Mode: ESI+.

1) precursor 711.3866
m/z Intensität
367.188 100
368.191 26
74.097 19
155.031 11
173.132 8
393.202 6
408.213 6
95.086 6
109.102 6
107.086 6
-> Likely formula C21H28O4 ([2M+Na]+, ion C42H56NaO8+). This ion alone may not settle the call. Confidence 0.87. RT = 9.4 min.
Peak formulas, by exact mass: 95.086 = C7H11+ | 107.086 = C8H11+ | 109.102 = C8H13+ | 155.031 = C5H8NaO4+ | 173.132 = C13H17+ | 367.188 = C21H28NaO4+

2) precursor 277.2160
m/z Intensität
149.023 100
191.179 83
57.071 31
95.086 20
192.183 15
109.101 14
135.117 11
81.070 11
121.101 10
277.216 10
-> The ion is C18H29O2+. Confidence 0.99. RT = 9.4 min.
Peak formulas, by exact mass: 57.071 = C4H9+ | 81.070 = C6H9+ | 95.086 = C7H11+ | 109.101 = C8H13+ | 135.117 = C10H15+ | 191.179 = C14H23+ | 277.216 = precursor
Possible structures for C18H28O2 [M+H]+ (probability): 0.09 C=C1CCC2C(C)(C)CCCC2(C)C1CC(=O)C=CO (in silico) | 0.07 CC1=CC(=O)C2C(C)(CCC3C(C)(C)CCCC32C)O1 | 0.84 none of these

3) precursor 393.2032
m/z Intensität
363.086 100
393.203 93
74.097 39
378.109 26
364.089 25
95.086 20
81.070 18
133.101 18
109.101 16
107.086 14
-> Best ion formula, uncertain: C23H30NaO4+. This ion alone may not settle the call. RT = 9.4 min

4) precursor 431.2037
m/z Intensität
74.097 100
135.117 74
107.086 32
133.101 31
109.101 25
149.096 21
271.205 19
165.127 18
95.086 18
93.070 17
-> Likely formula C22H32O7 ([M+Na]+, ion C22H32NaO7+). This scan alone may not settle the call. Confidence 0.87. RT = 9.4 min.
Peak formulas, by exact mass: 93.070 = C7H9+ | 95.086 = C7H11+ | 107.086 = C8H11+ | 109.101 = C8H13+ | 135.117 = C10H15+ | 149.096 = C10H13O+ | 165.127 = C11H17O+ | 271.205 = C19H27O+

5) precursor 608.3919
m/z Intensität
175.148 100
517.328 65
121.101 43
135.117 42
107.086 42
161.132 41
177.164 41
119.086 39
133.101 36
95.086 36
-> Candidate ion formulas, none certain: C30H59NO9P+ (score 0.82, explains 96%); C35H55NNaO6+ (score 0.08, explains 96%). The first would be C30H58NO9P as [M+H]+. Assuming C30H59NO9P+: main product ions: 517.328 C27H50O7P+, 177.164 C13H21+, 175.148 C13H19+, 161.132 C12H17+, 135.117 C10H15+, 119.086 C9H11+, 107.086 C8H11+, 95.086 C7H11+. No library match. RT = 9.4 min

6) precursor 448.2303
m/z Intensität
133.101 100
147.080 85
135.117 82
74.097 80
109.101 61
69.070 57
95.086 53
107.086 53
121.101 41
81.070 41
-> By mass alone: 147.080 C10H11O+, 135.117 C10H15+, 109.101 C8H13+, 107.086 C8H11+, 95.086 C7H11+, 81.070 C6H9+, 74.097 C4H12N+. Candidate ion formulas, none certain: C22H35NNaO7+ (score 0.10, explains 90%). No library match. RT = 9.5 min

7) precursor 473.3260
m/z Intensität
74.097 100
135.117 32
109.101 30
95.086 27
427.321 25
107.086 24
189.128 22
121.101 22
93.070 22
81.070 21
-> The ion is C29H45O5+. Likely class: Prenol lipids. Confidence 1.00. RT = 9.5 min.
Peak formulas, by exact mass: 81.070 = C6H9+ | 93.070 = C7H9+ | 95.086 = C7H11+ | 107.086 = C8H11+ | 109.101 = C8H13+ | 135.117 = C10H15+ | 189.128 = C13H17O+ | 427.321 = C28H43O3+

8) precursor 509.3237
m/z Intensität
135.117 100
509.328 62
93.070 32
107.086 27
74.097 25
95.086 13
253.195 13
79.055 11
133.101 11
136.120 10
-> Best ion formula, uncertain: C30H46NaO5+. This ion alone may not settle the call. Confidence 0.85. RT = 9.5 min.
Peak formulas, by exact mass: 79.055 = C6H7+ | 93.070 = C7H9+ | 95.086 = C7H11+ | 107.086 = C8H11+ | 135.117 = C10H15+ | 253.195 = C19H25+ | 509.328 = precursor

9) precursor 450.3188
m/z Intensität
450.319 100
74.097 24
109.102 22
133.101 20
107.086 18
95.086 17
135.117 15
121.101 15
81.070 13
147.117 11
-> Best ion formula, uncertain: C24H45NNaO5+. This ion alone may not settle the call. Confidence 0.90. RT = 9.5 min.
Peak formulas, by exact mass: 74.097 = C4H12N+ | 81.070 = C6H9+ | 95.086 = C7H11+ | 107.086 = C8H11+ | 109.102 = C8H13+ | 135.117 = C10H15+ | 147.117 = C11H15+ | 450.319 = precursor

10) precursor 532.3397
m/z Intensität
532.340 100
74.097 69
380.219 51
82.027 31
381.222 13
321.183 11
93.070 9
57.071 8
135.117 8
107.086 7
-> Best ion formula, uncertain: C32H47NNaO4+. This ion alone may not settle the call. Confidence 0.79. RT = 9.5 min.
Peak formulas, by exact mass: 57.071 = C4H9+ | 74.097 = C4H12N+ | 82.027 = C2H5NNaO+ | 93.070 = C7H9+ | 107.086 = C8H11+ | 135.117 = C10H15+ | 321.183 = C20H26NaO2+ | 380.219 = C22H31NNaO3+ | 532.340 = precursor

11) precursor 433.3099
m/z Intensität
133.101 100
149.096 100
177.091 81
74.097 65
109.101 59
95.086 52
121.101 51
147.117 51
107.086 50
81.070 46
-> Best ion formula, uncertain: C30H41O2+. Confidence 0.78. RT = 9.5 min.
Peak formulas, by exact mass: 81.070 = C6H9+ | 95.086 = C7H11+ | 107.086 = C8H11+ | 109.101 = C8H13+ | 147.117 = C11H15+ | 149.096 = C10H13O+ | 177.091 = C11H13O2+

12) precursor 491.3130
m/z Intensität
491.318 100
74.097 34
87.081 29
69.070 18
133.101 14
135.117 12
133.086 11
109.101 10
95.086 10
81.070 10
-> By mass alone: 135.117 C10H15+, 109.101 C8H13+, 95.086 C7H11+, 87.081 C5H11O+, 81.070 C6H9+, 74.097 C4H12N+. Formula: undetermined. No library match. RT = 9.5 min

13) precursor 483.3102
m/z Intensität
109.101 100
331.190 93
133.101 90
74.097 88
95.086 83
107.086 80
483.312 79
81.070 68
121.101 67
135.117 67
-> Best ion formula, uncertain: C30H43O5+. This ion alone may not settle the call. Confidence 0.80. RT = 9.5 min.
Peak formulas, by exact mass: 81.070 = C6H9+ | 95.086 = C7H11+ | 107.086 = C8H11+ | 109.101 = C8H13+ | 135.117 = C10H15+ | 331.190 = C20H27O4+ | 483.312 = precursor

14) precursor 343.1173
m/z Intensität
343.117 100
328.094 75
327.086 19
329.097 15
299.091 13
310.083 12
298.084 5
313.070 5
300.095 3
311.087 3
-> Likely formula C19H18O6 ([M+H]+, ion C19H19O6+). This scan alone may not settle the call. Confidence 0.92. RT = 9.5 min.
Peak formulas, by exact mass: 299.091 = C17H15O5+ | 310.083 = C18H14O5+• | 327.086 = C18H15O6+ | 328.094 = C18H16O6+• | 343.117 = precursor

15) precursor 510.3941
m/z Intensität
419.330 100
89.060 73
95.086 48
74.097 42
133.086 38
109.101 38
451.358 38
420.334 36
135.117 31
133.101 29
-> Best ion formula, uncertain: C33H52NO3+. This ion alone may not settle the call. Confidence 0.80. RT = 9.5 min.
Peak formulas, by exact mass: 74.097 = C4H12N+ | 95.086 = C7H11+ | 109.101 = C8H13+ | 135.117 = C10H15+ | 419.330 = C30H43O+ | 451.358 = C31H47O2+

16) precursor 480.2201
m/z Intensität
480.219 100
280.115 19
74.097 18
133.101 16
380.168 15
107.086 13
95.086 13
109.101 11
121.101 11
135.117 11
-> By mass alone: 135.117 C10H15+, 109.101 C8H13+, 107.086 C8H11+, 95.086 C7H11+. Formula: undetermined. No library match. RT = 9.5 min

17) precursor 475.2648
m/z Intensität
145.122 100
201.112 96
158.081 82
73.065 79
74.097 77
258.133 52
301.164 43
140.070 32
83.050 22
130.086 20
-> By mass alone: 158.081 C7H12NO3+, 145.122 C8H17O2+, 140.070 C7H10NO2+, 130.086 C6H12NO2+, 74.097 C4H12N+. Candidate ion formulas, none certain: C22H39N2O9+ (score 0.44, explains 82%). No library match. RT = 9.5 min

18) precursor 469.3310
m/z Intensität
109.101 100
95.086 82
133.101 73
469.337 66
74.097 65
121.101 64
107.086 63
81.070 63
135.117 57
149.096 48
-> By mass alone: 149.096 C10H13O+, 135.117 C10H15+, 109.101 C8H13+, 107.086 C8H11+, 95.086 C7H11+, 81.070 C6H9+, 74.097 C4H12N+. Formula: undetermined. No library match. RT = 9.5 min

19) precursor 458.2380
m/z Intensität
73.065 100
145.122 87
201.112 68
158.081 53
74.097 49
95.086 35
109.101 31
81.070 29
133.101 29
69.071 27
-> Best ion formula, uncertain: C22H36NO9+. Confidence 0.65. RT = 9.5 min.
Peak formulas, by exact mass: 69.071 = C5H9+ | 73.065 = C4H9O+ | 74.097 = C4H12N+ | 81.070 = C6H9+ | 95.086 = C7H11+ | 109.101 = C8H13+ | 145.122 = C8H17O2+ | 158.081 = C7H12NO3+ | 201.112 = C10H17O4+

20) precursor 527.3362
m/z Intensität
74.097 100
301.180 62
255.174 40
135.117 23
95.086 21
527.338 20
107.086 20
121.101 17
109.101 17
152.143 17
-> Likely formula C32H46O6 ([M+H]+, ion C32H47O6+). Confidence 0.85. RT = 9.5 min.
Peak formulas, by exact mass: 95.086 = C7H11+ | 107.086 = C8H11+ | 109.101 = C8H13+ | 135.117 = C10H15+ | 255.174 = C18H23O+ | 301.180 = C19H25O3+ | 527.338 = precursor

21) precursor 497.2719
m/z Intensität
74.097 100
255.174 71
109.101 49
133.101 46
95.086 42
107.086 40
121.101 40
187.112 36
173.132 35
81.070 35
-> By mass alone: 173.132 C13H17+, 109.101 C8H13+, 107.086 C8H11+, 95.086 C7H11+, 81.070 C6H9+, 74.097 C4H12N+. Formula: undetermined. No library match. RT = 9.5 min

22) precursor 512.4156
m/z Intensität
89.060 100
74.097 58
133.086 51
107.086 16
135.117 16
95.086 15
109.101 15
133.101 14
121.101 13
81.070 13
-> The ion is C26H58NO8+. Likely class: Organooxygen compounds. This scan alone may not settle the call. Confidence 0.93. RT = 9.5 min.
Peak formulas, by exact mass: 81.070 = C6H9+ | 89.060 = C4H9O2+ | 95.086 = C7H11+ | 107.086 = C8H11+ | 109.101 = C8H13+ | 135.117 = C10H15+

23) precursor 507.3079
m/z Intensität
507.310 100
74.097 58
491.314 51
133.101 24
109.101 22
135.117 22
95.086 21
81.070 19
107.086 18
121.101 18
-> The ion is C30H44NaO5+. This ion alone may not settle the call. Confidence 0.97. RT = 9.5 min.
Peak formulas, by exact mass: 81.070 = C6H9+ | 95.086 = C7H11+ | 107.086 = C8H11+ | 109.101 = C8H13+ | 135.117 = C10H15+ | 507.310 = precursor

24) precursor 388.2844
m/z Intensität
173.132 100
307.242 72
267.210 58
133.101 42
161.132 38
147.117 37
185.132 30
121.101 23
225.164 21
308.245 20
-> Likely formula C24H34O3 ([M+NH4]+, ion C24H38NO3+). Confidence 0.85. RT = 9.5 min.
Peak formulas, by exact mass: 147.117 = C11H15+ | 161.132 = C12H17+ | 173.132 = C13H17+ | 185.132 = C14H17+ | 225.164 = C17H21+ | 267.210 = C20H27+ | 307.242 = C23H31+

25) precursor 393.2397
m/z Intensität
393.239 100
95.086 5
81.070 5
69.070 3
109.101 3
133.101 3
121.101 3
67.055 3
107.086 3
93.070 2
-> Likely formula C24H34O3 ([M+Na]+, ion C24H34NaO3+). This ion alone may not settle the call. Confidence 0.78. RT = 9.6 min.
Peak formulas, by exact mass: 67.055 = C5H7+ | 69.070 = C5H9+ | 81.070 = C6H9+ | 93.070 = C7H9+ | 95.086 = C7H11+ | 107.086 = C8H11+ | 109.101 = C8H13+ | 393.239 = precursor

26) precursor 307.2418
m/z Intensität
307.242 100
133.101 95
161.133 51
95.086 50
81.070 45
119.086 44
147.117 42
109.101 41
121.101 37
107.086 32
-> Best ion formula, uncertain: C23H31+. Confidence 0.54. RT = 9.6 min.
Peak formulas, by exact mass: 81.070 = C6H9+ | 95.086 = C7H11+ | 107.086 = C8H11+ | 109.101 = C8H13+ | 119.086 = C9H11+ | 147.117 = C11H15+ | 161.133 = C12H17+ | 307.242 = precursor

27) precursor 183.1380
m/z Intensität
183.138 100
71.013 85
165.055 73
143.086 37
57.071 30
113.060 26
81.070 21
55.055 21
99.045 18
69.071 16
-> Likely formula C11H18O2 ([M+H]+, ion C11H19O2+). Confidence 0.76. RT = 9.6 min.
Peak formulas, by exact mass: 55.055 = C4H7+ | 57.071 = C4H9+ | 69.071 = C5H9+ | 71.013 = C3H3O2+ | 81.070 = C6H9+ | 99.045 = C5H7O2+ | 113.060 = C6H9O2+ | 183.138 = precursor

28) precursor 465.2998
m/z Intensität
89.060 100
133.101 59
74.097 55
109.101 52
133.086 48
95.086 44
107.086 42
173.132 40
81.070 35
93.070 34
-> Best ion formula, uncertain: C30H41O4+. Confidence 0.85. RT = 9.6 min.
Peak formulas, by exact mass: 81.070 = C6H9+ | 93.070 = C7H9+ | 95.086 = C7H11+ | 107.086 = C8H11+ | 109.101 = C8H13+ | 173.132 = C13H17+

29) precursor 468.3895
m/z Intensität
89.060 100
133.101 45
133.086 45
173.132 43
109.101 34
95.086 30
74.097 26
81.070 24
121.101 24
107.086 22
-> Best ion formula, uncertain: C24H54NO7+. Likely class: Organooxygen compounds. This scan alone may not settle the call. Confidence 0.88. RT = 9.6 min.
Peak formulas, by exact mass: 81.070 = C6H9+ | 95.086 = C7H11+ | 107.086 = C8H11+ | 109.101 = C8H13+ | 173.132 = C13H17+

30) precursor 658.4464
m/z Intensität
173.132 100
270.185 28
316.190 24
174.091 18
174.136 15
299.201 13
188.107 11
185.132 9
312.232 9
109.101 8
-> Candidate ion formulas, none certain: C42H60NO5+ (score 0.59, explains 87%). Assuming C42H60NO5+: peaks explained: 316.190 C19H26NO3+, 312.232 C21H30NO+, 299.201 C20H27O2+, 270.185 C18H24NO+, 188.107 C12H14NO+, 185.132 C14H17+, 174.091 C11H12NO+, 173.132 C13H17+, 109.101 C8H13+. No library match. RT = 9.6 min

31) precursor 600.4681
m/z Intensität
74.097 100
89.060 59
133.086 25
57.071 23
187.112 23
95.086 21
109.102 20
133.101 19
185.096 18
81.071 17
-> Best ion formula, uncertain: C30H66NO10+. Confidence 0.83. RT = 9.6 min.
Peak formulas, by exact mass: 57.071 = C4H9+ | 81.071 = C6H9+ | 89.060 = C4H9O2+ | 95.086 = C7H11+ | 109.102 = C8H13+ | 185.096 = C13H13O+ | 187.112 = C13H15O+

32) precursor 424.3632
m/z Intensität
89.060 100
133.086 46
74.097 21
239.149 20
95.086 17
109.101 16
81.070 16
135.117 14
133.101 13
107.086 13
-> The ion is C22H50NO6+. Likely class: Organooxygen compounds. This scan alone may not settle the call. Confidence 0.96. RT = 9.6 min.
Peak formulas, by exact mass: 81.070 = C6H9+ | 95.086 = C7H11+ | 107.086 = C8H11+ | 109.101 = C8H13+ | 135.117 = C10H15+ | 239.149 = C10H23O6+

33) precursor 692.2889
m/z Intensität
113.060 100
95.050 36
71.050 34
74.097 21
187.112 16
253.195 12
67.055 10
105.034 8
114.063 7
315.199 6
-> By mass alone: 113.060 C6H9O2+, 95.050 C6H7O+, 74.097 C4H12N+. Formula: undetermined. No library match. RT = 9.6 min

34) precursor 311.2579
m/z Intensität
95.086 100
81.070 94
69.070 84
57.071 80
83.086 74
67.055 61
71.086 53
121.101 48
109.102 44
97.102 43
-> Tentatively the lipid MG 16:1 (C19H36O4, [M+H-H2O]+). Confidence 0.51. RT = 9.6 min.
Peak formulas, by exact mass: 57.071 = C4H9+ | 67.055 = C5H7+ | 69.070 = C5H9+ | 71.086 = C5H11+ | 81.070 = C6H9+ | 83.086 = C6H11+ | 95.086 = C7H11+ | 97.102 = C7H13+ | 109.102 = C8H13+

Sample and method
Source given for the study: environmental samples
MS platform: Q Exactive HF
Preparation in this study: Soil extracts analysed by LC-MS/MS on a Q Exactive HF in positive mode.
Material: forest soil
Setting: forest
Method: positive mode LC-MS/MS, Q Exactive HF
Study: Tuebingen Forest Soil Meta-Metabolome
